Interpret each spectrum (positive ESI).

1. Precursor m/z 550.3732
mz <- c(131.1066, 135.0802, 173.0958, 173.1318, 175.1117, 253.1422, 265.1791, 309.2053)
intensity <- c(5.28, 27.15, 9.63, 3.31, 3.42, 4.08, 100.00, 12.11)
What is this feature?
Ion formula C31H52NO7+; adduct and structure open. Retention 8.4 min.

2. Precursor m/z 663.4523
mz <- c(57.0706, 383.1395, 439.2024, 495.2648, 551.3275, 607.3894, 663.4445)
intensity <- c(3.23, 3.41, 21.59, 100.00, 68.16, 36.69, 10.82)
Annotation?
Likely Tris(2,4-di-tert-butylphenyl)phosphate, CC(C)(C)c1ccc(OP(=O)(Oc2ccc(C(C)(C)C)cc2C(C)(C)C)Oc2ccc(C(C)(C)C)cc2C(C)(C)C)c(C(C)(C)C)c1 (C42H63O4P, [M+H]+). Retention 8.3 min.

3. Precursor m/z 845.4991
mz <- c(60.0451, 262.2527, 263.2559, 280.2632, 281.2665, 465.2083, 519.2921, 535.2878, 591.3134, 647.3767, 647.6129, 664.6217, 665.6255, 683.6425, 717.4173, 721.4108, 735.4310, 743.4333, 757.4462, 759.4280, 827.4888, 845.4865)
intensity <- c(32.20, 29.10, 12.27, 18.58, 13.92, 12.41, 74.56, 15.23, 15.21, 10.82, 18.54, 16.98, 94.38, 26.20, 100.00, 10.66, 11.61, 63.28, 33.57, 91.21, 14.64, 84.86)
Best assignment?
Unknown. Retention 8.4 min.

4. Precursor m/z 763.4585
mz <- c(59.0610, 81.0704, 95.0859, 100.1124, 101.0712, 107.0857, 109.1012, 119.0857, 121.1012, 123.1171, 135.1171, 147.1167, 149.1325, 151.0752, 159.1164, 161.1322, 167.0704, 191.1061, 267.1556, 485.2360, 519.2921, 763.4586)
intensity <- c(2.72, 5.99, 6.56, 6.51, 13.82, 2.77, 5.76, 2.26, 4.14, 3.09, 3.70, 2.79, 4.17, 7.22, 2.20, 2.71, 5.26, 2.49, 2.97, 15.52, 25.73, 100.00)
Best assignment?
Small ions: 149.1325 C11H17+, 147.1167 C11H15+, 135.1171 C10H15+, 123.1171 C9H15+, 121.1012 C9H13+, 119.0857 C9H11+, 109.1012 C8H13+, 107.0857 C8H11+, 101.0712 C4H9N2O+, 100.1124 C6H14N+, 95.0859 C7H11+, 81.0704 C6H9+. Retention 8.0 min.

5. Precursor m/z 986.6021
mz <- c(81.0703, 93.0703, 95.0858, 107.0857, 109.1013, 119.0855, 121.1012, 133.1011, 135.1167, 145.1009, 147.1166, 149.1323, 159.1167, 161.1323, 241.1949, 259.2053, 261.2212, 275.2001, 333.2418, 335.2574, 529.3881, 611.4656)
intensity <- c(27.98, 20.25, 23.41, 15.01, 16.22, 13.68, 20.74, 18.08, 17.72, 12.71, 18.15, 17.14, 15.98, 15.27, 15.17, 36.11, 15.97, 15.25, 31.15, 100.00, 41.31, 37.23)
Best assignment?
Small ions: 161.1323 C12H17+, 159.1167 C12H15+, 135.1167 C10H15+, 133.1011 C10H13+, 121.1012 C9H13+, 119.0855 C9H11+, 109.1013 C8H13+, 107.0857 C8H11+, 95.0858 C7H11+, 93.0703 C7H9+, 81.0703 C6H9+. Retention 8.2 min.

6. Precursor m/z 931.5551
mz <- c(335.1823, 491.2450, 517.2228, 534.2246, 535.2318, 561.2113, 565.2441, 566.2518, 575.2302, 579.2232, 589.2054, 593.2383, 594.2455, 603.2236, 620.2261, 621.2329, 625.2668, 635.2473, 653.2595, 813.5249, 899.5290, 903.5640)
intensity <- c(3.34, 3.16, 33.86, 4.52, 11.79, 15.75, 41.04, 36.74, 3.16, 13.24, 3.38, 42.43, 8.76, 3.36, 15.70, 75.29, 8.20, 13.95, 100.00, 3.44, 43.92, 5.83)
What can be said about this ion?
Ion formula probably C56H75N4O8+. Retention 8.1 min.

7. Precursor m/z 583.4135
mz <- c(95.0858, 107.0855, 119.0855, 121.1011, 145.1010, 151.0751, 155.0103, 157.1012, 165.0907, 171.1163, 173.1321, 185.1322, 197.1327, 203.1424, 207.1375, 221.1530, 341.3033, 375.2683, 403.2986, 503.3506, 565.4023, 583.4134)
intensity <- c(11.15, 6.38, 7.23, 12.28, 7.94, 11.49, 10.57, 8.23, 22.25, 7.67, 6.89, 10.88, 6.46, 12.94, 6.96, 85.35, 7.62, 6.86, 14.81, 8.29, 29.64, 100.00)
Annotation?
Likely formula C40H54O3 ([M+H]+, ion C40H55O3+). Retention 8.5 min.

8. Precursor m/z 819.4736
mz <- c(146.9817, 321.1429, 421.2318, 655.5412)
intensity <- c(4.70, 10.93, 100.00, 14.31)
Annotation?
Ion formula probably C36H78NaO14P2+. Retention 8.2 min.

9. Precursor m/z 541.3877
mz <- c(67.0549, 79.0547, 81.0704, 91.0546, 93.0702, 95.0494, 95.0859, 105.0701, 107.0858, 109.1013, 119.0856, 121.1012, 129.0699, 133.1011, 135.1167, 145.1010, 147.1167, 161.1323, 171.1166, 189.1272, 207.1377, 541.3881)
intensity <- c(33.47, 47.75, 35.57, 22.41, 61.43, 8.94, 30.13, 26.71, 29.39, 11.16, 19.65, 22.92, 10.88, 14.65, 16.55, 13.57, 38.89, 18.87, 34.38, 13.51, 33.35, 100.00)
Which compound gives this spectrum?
Ion formula probably C34H53O5+. Retention 8.2 min.
Peak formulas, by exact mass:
67.0549 = C5H7+
79.0547 = C6H7+
81.0704 = C6H9+
91.0546 = C7H7+
93.0702 = C7H9+
95.0494 = C6H7O+
95.0859 = C7H11+
105.0701 = C8H9+
107.0858 = C8H11+
109.1013 = C8H13+
119.0856 = C9H11+
121.1012 = C9H13+
129.0699 = C10H9+
133.1011 = C10H13+
135.1167 = C10H15+
145.1010 = C11H13+
147.1167 = C11H15+
161.1323 = C12H17+
171.1166 = C13H15+
189.1272 = C13H17O+
207.1377 = C13H19O2+
541.3881 = C34H53O5+ precursor

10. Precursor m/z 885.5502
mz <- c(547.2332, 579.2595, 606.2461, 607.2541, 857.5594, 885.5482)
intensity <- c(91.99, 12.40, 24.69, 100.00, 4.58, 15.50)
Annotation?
Ion formula probably C55H73N4O6+. Retention 8.2 min.

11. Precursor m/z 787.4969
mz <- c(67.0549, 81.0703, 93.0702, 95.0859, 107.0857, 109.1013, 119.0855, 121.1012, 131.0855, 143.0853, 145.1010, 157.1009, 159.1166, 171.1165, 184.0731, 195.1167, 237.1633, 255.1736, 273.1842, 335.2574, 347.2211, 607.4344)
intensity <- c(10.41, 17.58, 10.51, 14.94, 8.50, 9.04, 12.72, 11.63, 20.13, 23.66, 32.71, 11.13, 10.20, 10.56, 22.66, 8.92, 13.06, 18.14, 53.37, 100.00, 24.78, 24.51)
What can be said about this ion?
Losses from the precursor: C6H12O6 to 607.4344. Small ions: 143.0853 C11H11+, 131.0855 C10H11+, 121.1012 C9H13+, 119.0855 C9H11+, 109.1013 C8H13+, 107.0857 C8H11+, 95.0859 C7H11+, 93.0702 C7H9+, 81.0703 C6H9+. Retention 7.9 min.

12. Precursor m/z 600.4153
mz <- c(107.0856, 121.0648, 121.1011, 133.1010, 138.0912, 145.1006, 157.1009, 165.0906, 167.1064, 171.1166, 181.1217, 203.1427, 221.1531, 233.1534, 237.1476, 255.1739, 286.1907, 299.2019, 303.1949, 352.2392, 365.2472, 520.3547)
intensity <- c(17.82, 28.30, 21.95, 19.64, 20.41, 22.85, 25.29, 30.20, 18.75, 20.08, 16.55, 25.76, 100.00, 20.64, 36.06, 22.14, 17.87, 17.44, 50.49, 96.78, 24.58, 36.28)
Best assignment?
Small ions: 138.0912 C8H12NO+, 133.1010 C10H13+, 121.1011 C9H13+, 121.0648 C8H9O+, 107.0856 C8H11+. Retention 8.2 min.

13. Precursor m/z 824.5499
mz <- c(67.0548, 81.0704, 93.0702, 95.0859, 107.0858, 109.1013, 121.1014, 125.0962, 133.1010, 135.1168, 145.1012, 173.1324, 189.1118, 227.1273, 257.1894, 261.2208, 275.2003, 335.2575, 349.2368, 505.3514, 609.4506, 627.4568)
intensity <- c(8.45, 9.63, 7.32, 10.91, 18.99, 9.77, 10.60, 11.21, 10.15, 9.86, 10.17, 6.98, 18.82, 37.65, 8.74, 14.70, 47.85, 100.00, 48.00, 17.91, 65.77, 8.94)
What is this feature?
Small ions: 173.1324 C13H17+, 145.1012 C11H13+, 135.1168 C10H15+, 133.1010 C10H13+, 125.0962 C8H13O+, 121.1014 C9H13+, 109.1013 C8H13+, 107.0858 C8H11+, 95.0859 C7H11+, 93.0702 C7H9+, 81.0704 C6H9+, 67.0548 C5H7+. Retention 8.1 min.

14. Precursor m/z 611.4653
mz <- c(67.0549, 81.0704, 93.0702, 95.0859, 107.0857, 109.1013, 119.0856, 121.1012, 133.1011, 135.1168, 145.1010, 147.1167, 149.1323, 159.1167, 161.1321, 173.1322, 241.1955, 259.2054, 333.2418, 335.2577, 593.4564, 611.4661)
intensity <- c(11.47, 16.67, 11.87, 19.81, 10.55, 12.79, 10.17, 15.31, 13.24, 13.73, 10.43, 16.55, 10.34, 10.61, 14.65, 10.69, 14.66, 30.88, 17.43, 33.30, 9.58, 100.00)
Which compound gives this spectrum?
Ion formula C39H63O5+; adduct and structure open. Retention 8.2 min.
Peak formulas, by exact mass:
67.0549 = C5H7+
81.0704 = C6H9+
93.0702 = C7H9+
95.0859 = C7H11+
107.0857 = C8H11+
109.1013 = C8H13+
119.0856 = C9H11+
121.1012 = C9H13+
133.1011 = C10H13+
135.1168 = C10H15+
145.1010 = C11H13+
147.1167 = C11H15+
149.1323 = C11H17+
159.1167 = C12H15+
161.1321 = C12H17+
173.1322 = C13H17+
241.1955 = C18H25+
259.2054 = C18H27O+
593.4564 = C39H61O4+ (loss of H2O)
611.4661 = C39H63O5+ precursor

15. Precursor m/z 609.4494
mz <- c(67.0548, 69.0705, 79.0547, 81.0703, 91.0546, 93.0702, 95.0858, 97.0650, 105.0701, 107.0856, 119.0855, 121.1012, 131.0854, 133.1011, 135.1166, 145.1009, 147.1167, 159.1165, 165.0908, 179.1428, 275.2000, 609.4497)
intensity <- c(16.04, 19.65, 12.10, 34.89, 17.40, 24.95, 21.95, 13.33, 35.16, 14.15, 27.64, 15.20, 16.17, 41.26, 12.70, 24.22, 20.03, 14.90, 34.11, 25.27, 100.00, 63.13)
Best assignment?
Ion formula probably C39H61O5+. Retention 8.4 min.
Peak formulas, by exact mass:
67.0548 = C5H7+
69.0705 = C5H9+
79.0547 = C6H7+
81.0703 = C6H9+
91.0546 = C7H7+
93.0702 = C7H9+
95.0858 = C7H11+
97.0650 = C6H9O+
105.0701 = C8H9+
107.0856 = C8H11+
119.0855 = C9H11+
121.1012 = C9H13+
131.0854 = C10H11+
133.1011 = C10H13+
135.1166 = C10H15+
145.1009 = C11H13+
147.1167 = C11H15+
159.1165 = C12H15+
165.0908 = C10H13O2+
179.1428 = C12H19O+
609.4497 = C39H61O5+ precursor

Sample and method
Organism: Tradescantia
Acquired on: Orbitrap Fusion
Setting: botanical garden, adult live plants
Material: leaf
Dataset: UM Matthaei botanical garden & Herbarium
Tags: Plant peptides
